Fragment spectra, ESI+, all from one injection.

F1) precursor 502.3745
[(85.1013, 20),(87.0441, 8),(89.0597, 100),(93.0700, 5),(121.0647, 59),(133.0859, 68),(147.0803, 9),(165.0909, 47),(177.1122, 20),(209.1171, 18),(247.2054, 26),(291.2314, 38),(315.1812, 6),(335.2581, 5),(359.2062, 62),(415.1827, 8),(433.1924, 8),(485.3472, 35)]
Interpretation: Precursor loses NH3 to 485.3472. Tentatively CCCCCCCCCc1ccc(OCCOCCOCCOCCOCCOCCO)cc1 or a related isomer (C27H48O7, [M+NH4]+). Class: Benzene and substituted derivatives. Elutes at 5.5 min.
Ranked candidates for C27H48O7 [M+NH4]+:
- CCCCCCC(C)(C)c1ccc(OCCOCCOCCOCCOCCOCCO)cc1, p=0.21
- CCCCCCCCCc1ccc(OCCOCCOCCOCCOCCOCCO)cc1, p=0.14
- other, p=0.65

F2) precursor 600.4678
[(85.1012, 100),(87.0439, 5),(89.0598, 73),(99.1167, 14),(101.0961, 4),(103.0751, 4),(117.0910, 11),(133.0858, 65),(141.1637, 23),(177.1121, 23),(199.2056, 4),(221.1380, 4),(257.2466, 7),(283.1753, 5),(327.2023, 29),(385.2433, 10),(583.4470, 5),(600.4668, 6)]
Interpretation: Tentatively CCCCCCCCCCOCC(C)OCC(C)OCCOCCOCCOCCOCCOCCOCCO or a related isomer (C30H62O10, [M+NH4]+). Class: Organooxygen compounds. Elutes at 5.5 min.
Ranked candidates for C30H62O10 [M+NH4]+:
- CCCCCCCCCCOCC(C)OCC(C)OCCOCCOCCOCCOCCOCCOCCO, p=0.51
- Polidocanol, CCCCCCCCCCCCOCCOCCOCCOCCOCCOCCOCCOCCOCCO, p=0.03
- other, p=0.46

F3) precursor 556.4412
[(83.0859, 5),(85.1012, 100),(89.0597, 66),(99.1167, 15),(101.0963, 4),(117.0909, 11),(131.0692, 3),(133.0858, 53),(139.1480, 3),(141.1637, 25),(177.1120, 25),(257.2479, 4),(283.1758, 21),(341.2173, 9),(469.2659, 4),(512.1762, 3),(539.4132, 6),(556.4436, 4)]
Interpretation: Tentatively Octaethylene glycol monododecyl ether, CCCCCCCCCCCCOCCOCCOCCOCCOCCOCCOCCOCCO or a related isomer (C28H58O9, [M+NH4]+). Class: Organooxygen compounds. Elutes at 5.5 min.
Ranked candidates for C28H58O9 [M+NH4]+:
- Octaethylene glycol monododecyl ether, CCCCCCCCCCCCOCCOCCOCCOCCOCCOCCOCCOCCO, p=0.54
- other, p=0.46

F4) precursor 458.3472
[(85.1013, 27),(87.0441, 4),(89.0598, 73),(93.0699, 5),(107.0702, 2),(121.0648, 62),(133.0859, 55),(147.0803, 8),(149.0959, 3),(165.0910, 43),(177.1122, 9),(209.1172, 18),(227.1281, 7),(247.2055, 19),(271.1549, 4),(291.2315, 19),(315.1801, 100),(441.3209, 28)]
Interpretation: Precursor loses NH3 to 441.3209. Tentatively CCCCCCCCCc1ccc(OCCOCCOCCOCCOCCO)cc1 or a related isomer (C25H44O6, [M+NH4]+). Elutes at 5.5 min.
Ranked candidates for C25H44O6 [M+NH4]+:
- CCCCCCC(C)(C)c1ccc(OCCOCCOCCOCCOCCO)cc1, p=0.28
- CCCCCCCCCc1ccc(OCCOCCOCCOCCOCCO)cc1, p=0.14
- other, p=0.58

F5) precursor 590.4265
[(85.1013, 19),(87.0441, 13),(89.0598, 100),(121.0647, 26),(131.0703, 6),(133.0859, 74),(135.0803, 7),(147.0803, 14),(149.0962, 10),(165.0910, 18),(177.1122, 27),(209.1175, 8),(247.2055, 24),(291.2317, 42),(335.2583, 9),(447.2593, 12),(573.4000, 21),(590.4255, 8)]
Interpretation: Precursor loses NH3 to 573.4000. Tentatively CCCCCCCCCc1ccc(OCCOCCOCCOCCOCCOCCOCCOCCO)cc1 or a related isomer (C31H56O9, [M+NH4]+). Class: Phenol ethers. Elutes at 5.5 min.
Ranked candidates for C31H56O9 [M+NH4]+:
- CCCCCCCCCc1ccc(OCCOCCOCCOCCOCCOCCOCCOCCO)cc1, p=0.30
- CCCCCCC(C)(C)c1ccc(OCCOCCOCCOCCOCCOCCOCCOCCO)cc1, p=0.20
- other, p=0.50

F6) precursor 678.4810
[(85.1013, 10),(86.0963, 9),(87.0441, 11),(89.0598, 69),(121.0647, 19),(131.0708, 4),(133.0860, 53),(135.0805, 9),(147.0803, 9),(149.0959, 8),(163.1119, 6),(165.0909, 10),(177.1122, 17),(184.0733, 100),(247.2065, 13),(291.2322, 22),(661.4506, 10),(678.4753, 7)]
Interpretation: Fragments with one fitting formula: 135.0805 C9H11O+, 133.0860 C6H13O3+, 89.0598 C4H9O2+, 87.0441 C4H7O2+, 85.1013 C6H13+. Often a marker: 133.0860 (polyethylene glycol unit), 89.0598 (polyethylene glycol unit); isomers are possible. Elutes at 5.6 min.

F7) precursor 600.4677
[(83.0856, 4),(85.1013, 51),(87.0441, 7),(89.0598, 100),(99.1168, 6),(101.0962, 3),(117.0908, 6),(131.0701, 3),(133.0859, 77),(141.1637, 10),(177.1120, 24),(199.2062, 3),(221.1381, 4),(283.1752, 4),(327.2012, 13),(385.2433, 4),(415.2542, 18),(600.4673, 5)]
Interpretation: Tentatively CCCCCCCCCCOCC(C)OCC(C)OCCOCCOCCOCCOCCOCCOCCO or a related isomer (C30H62O10, [M+NH4]+). Class: Organooxygen compounds. Elutes at 5.6 min.
Ranked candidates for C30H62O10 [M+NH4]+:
- CCCCCCCCCCOCC(C)OCC(C)OCCOCCOCCOCCOCCOCCOCCO, p=0.52
- Polidocanol, CCCCCCCCCCCCOCCOCCOCCOCCOCCOCCOCCOCCOCCO, p=0.03
- other, p=0.45

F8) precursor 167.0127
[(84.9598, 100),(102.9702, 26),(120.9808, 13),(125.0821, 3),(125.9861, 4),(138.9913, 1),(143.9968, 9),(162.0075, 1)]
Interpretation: Likely inorganic or metal-containing ion. Elutes at 5.6 min.

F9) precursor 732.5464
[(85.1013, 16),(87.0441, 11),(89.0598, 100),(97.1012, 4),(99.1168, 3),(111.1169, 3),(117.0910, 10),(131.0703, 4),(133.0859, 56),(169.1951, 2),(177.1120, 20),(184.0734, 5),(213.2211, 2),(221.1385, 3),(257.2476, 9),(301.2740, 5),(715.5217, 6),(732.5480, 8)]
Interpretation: Tentatively CCCCCCCCCCCCOCCOCCOCCOCCOCCOCCOCCOCCOCCOCCOCCOCCO or a related isomer (C36H74O13, [M+NH4]+). Class: Organooxygen compounds. Elutes at 5.6 min.
Ranked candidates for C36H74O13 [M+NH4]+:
- CCCCCCCCCCCCOCCOCCOCCOCCOCCOCCOCCOCCOCCOCCOCCOCCO, p=0.55
- other, p=0.45

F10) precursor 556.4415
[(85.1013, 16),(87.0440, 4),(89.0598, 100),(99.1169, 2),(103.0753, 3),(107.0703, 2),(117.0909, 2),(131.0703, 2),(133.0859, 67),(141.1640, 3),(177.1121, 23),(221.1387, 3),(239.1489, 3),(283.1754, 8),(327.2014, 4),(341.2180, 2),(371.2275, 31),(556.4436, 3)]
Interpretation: Likely Octaethylene glycol monododecyl ether, CCCCCCCCCCCCOCCOCCOCCOCCOCCOCCOCCOCCO or a close isomer (C28H58O9, [M+NH4]+). Class: Organooxygen compounds. Elutes at 5.6 min.
Ranked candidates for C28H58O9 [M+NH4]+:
- Octaethylene glycol monododecyl ether, CCCCCCCCCCCCOCCOCCOCCOCCOCCOCCOCCOCCO, p=0.73
- other, p=0.27

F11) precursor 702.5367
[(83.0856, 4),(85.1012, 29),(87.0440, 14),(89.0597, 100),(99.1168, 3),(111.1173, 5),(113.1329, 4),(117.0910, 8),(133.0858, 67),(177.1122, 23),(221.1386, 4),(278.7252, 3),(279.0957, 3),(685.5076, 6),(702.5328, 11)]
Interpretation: Likely formula C35H72O12 ([M+NH4]+, ion C35H76NO12+). Class: Organooxygen compounds. Elutes at 5.6 min.
Ranked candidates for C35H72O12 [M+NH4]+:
- CCCCCCCCCCCCCOCCOCCOCCOCCOCCOCCOCCOCCOCCOCCOCCO, p=0.47
- CC(C)CCCCCCCCCCOCCOCCOCCOCCOCCOCCOCCOCCOCCOCCOCCO, p=0.04
- other, p=0.49

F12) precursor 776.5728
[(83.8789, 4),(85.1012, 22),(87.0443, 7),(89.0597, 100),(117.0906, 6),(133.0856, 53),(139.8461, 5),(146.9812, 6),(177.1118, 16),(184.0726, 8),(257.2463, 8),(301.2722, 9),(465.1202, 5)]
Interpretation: Likely formula C38H78O14 ([M+NH4]+, ion C38H82NO14+). Class: Organooxygen compounds. Elutes at 5.6 min.
Ranked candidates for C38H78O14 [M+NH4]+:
- CCCCCCCCCCCCOCCOCCOCCOCCOCCOCCOCCOCCOCCOCCOCCOCCOCCO, p=0.30
- other, p=0.70

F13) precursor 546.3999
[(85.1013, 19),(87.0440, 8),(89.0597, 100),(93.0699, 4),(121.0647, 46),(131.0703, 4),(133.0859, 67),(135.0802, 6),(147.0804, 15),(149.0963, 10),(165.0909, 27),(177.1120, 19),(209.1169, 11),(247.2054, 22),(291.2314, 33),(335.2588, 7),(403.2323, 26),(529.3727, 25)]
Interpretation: Precursor loses NH3 to 529.3727. Tentatively CCCCCCCCCc1ccc(OCCOCCOCCOCCOCCOCCOCCO)cc1 or a related isomer (C29H52O8, [M+NH4]+). Class: Benzene and substituted derivatives. Elutes at 5.6 min.
Ranked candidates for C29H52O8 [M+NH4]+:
- CCCCCCCCCc1ccc(OCCOCCOCCOCCOCCOCCOCCO)cc1, p=0.22
- CCCCCCC(C)(C)c1ccc(OCCOCCOCCOCCOCCOCCOCCO)cc1, p=0.18
- other, p=0.60

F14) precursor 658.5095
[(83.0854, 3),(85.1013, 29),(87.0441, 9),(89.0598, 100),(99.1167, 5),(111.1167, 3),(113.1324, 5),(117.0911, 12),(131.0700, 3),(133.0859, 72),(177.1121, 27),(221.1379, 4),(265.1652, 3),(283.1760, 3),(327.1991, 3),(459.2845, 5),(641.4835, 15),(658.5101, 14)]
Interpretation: Precursor loses NH3 to 641.4835. Likely formula C33H68O11 ([M+NH4]+, ion C33H72NO11+). Class: Organooxygen compounds. Elutes at 5.6 min.
Ranked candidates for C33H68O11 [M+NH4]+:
- C13-Alcohol-10-ethoxylate, CCCCCCCCCCCCCOCCOCCOCCOCCOCCOCCOCCOCCOCCOCCO, p=0.22
- CCCCCCCCCCCC(C)OCCOCCOCCOCCOCCOCCOCCOCCOCCOCCO, p=0.20
- CC(C)CCCCCCCCCCOCCOCCOCCOCCOCCOCCOCCOCCOCCOCCO, p=0.05
- other, p=0.53

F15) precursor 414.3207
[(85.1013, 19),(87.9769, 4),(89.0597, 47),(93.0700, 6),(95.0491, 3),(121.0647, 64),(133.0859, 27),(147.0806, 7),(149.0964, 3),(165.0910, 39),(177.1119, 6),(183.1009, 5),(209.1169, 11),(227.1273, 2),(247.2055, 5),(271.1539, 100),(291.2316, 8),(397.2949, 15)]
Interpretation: Precursor loses NH3 to 397.2949. Likely formula C23H40O5 ([M+NH4]+, ion C23H44NO5+). Elutes at 5.6 min.
Ranked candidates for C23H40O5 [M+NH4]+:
- CCCCCCC(C)(C)c1ccc(OCCOCCOCCOCCO)cc1, p=0.30
- other, p=0.70

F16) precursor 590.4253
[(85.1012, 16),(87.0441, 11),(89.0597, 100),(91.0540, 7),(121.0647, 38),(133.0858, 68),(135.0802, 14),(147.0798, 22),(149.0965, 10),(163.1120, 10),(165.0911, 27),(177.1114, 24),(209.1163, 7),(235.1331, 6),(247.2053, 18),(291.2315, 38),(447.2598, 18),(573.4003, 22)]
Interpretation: Precursor loses NH3 to 573.4003. Tentatively CCCCCCCCCc1ccc(OCCOCCOCCOCCOCCOCCOCCOCCO)cc1 or a related isomer (C31H56O9, [M+NH4]+). Class: Phenol ethers. Elutes at 5.7 min.
Ranked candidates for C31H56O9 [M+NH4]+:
- CCCCCCCCCc1ccc(OCCOCCOCCOCCOCCOCCOCCOCCO)cc1, p=0.30
- CCCCCCC(C)(C)c1ccc(OCCOCCOCCOCCOCCOCCOCCOCCO)cc1, p=0.20
- other, p=0.50

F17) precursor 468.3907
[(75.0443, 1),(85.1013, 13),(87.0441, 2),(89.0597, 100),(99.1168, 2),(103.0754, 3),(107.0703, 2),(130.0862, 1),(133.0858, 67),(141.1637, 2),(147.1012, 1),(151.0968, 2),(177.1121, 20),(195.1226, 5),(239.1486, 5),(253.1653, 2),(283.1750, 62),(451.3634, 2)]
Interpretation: Likely formula C24H50O7 ([M+NH4]+, ion C24H54NO7+). Class: Organooxygen compounds. Elutes at 5.7 min.
Ranked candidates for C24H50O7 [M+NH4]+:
- Hexaethylene glycol monododecyl ether, CCCCCCCCCCCCOCCOCCOCCOCCOCCOCCO, p=0.38
- CCCCCCCCCCC(C)OCCOCCOCCOCCOCCOCCO (in silico), p=0.05
- other, p=0.57

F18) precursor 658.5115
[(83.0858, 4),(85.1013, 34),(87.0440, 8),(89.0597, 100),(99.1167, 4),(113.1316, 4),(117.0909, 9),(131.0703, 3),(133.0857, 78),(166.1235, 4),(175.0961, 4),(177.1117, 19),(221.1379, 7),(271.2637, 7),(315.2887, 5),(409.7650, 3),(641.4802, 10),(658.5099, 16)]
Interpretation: Tentatively C13-Alcohol-10-ethoxylate, CCCCCCCCCCCCCOCCOCCOCCOCCOCCOCCOCCOCCOCCOCCO or a related isomer (C33H68O11, [M+NH4]+). Class: Organooxygen compounds. Elutes at 5.7 min.
Ranked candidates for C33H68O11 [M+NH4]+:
- C13-Alcohol-10-ethoxylate, CCCCCCCCCCCCCOCCOCCOCCOCCOCCOCCOCCOCCOCCOCCO, p=0.41
- CC(C)CCCCCCCCCCOCCOCCOCCOCCOCCOCCOCCOCCOCCOCCO, p=0.05
- other, p=0.54

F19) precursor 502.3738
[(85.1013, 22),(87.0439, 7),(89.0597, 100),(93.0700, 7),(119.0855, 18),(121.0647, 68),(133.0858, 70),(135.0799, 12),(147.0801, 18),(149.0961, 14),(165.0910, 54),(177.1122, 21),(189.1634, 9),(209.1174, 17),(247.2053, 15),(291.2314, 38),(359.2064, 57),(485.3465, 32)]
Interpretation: Precursor loses NH3 to 485.3465. Tentatively CCCCCCCCCc1ccc(OCCOCCOCCOCCOCCOCCO)cc1 or a related isomer (C27H48O7, [M+NH4]+). Class: Benzene and substituted derivatives. Elutes at 5.7 min.
Ranked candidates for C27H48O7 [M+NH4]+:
- CCCCCCC(C)(C)c1ccc(OCCOCCOCCOCCOCCOCCO)cc1, p=0.21
- CCCCCCCCCc1ccc(OCCOCCOCCOCCOCCOCCO)cc1, p=0.14
- other, p=0.65

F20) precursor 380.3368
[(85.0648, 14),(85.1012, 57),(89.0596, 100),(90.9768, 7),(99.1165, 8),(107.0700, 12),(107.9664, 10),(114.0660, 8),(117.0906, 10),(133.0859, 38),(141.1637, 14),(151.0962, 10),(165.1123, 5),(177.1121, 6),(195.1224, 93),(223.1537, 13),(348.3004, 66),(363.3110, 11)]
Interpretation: Precursor loses NH3 to 363.3110. Tentatively 3,6,9,12-Tetraoxatetracosan-1-ol, CCCCCCCCCCCCOCCOCCOCCOCCO or a related isomer (C20H42O5, [M+NH4]+). Class: Organooxygen compounds. This scan alone may not settle the call. Elutes at 5.7 min.
Ranked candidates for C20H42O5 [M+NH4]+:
- 3,6,9,12-Tetraoxatetracosan-1-ol, CCCCCCCCCCCCOCCOCCOCCOCCO, p=0.61
- 2-[2-[2-(2-dodecan-2-yloxyethoxy)ethoxy]ethoxy]ethanol, CCCCCCCCCCC(C)OCCOCCOCCOCCO, p=0.07
- 2-[2-[2-(2-dodecan-3-yloxyethoxy)ethoxy]ethoxy]ethanol, CCCCCCCCCC(CC)OCCOCCOCCOCCO, p=0.05
- other, p=0.27

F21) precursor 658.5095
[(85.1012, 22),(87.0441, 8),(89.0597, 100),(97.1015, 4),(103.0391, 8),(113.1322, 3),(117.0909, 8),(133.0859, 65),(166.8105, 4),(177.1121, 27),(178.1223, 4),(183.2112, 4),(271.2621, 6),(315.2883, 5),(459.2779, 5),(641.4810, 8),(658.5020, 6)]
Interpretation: Tentatively C13-Alcohol-10-ethoxylate, CCCCCCCCCCCCCOCCOCCOCCOCCOCCOCCOCCOCCOCCOCCO or a related isomer (C33H68O11, [M+NH4]+). Class: Organooxygen compounds. Elutes at 5.7 min.
Ranked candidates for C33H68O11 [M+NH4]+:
- C13-Alcohol-10-ethoxylate, CCCCCCCCCCCCCOCCOCCOCCOCCOCCOCCOCCOCCOCCOCCO, p=0.41
- CC(C)CCCCCCCCCCOCCOCCOCCOCCOCCOCCOCCOCCOCCOCCO, p=0.05
- other, p=0.54

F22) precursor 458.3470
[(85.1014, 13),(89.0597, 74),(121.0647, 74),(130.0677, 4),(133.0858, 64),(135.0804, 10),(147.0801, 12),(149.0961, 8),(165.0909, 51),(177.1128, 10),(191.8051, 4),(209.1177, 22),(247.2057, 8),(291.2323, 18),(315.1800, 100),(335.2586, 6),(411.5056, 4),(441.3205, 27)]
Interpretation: Precursor loses NH3 to 441.3205. Tentatively CCCCCCCCCc1ccc(OCCOCCOCCOCCOCCO)cc1 or a related isomer (C25H44O6, [M+NH4]+). Class: Benzene and substituted derivatives. Elutes at 5.7 min.
Ranked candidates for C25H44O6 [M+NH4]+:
- CCCCCCC(C)(C)c1ccc(OCCOCCOCCOCCOCCO)cc1, p=0.28
- CCCCCCCCCc1ccc(OCCOCCOCCOCCOCCO)cc1, p=0.14
- other, p=0.58

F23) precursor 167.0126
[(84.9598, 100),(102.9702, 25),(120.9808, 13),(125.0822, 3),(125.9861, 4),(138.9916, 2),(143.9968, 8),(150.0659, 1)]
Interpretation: Likely inorganic or metal-containing ion. Elutes at 5.8 min.

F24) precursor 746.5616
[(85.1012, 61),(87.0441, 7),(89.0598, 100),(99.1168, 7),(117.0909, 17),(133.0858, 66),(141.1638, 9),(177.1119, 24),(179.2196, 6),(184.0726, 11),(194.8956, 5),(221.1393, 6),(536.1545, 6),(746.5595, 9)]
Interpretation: Likely formula C37H76O13 ([M+NH4]+, ion C37H80NO13+). Elutes at 5.8 min.
Ranked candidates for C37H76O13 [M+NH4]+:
- CCCCCCCCCCCCCOCCOCCOCCOCCOCCOCCOCCOCCOCCOCCOCCOCCO, p=0.37
- CC(C)CCCCCCCCCCOCCOCCOCCOCCOCCOCCOCCOCCOCCOCCOCCOCCO, p=0.04
- other, p=0.59

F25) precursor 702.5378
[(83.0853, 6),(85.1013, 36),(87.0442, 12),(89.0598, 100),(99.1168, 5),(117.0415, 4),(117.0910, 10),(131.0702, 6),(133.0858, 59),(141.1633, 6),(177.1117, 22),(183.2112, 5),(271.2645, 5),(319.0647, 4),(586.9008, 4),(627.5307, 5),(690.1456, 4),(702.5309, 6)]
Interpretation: Likely formula C35H72O12 ([M+NH4]+, ion C35H76NO12+). Elutes at 5.8 min.
Ranked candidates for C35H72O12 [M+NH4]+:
- CCCCCCCCCCCCCOCCOCCOCCOCCOCCOCCOCCOCCOCCOCCOCCO, p=0.47
- CC(C)CCCCCCCCCCOCCOCCOCCOCCOCCOCCOCCOCCOCCOCCOCCO, p=0.04
- other, p=0.49

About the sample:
Sample origin: Tunicata
Acquired on: Q Exactive
Preparation in this study: Frozen tunicate tissue extracted with dichloromethane-methanol (2:1); reverse phase C18 LC, ESI positive, Q Exactive.
Method: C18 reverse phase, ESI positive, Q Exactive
Material: tunicate tissue
Extract: dichloromethane-methanol (2:1)
Strain: Didemnum sp 006 RSA SPN Brightorangecrust
Data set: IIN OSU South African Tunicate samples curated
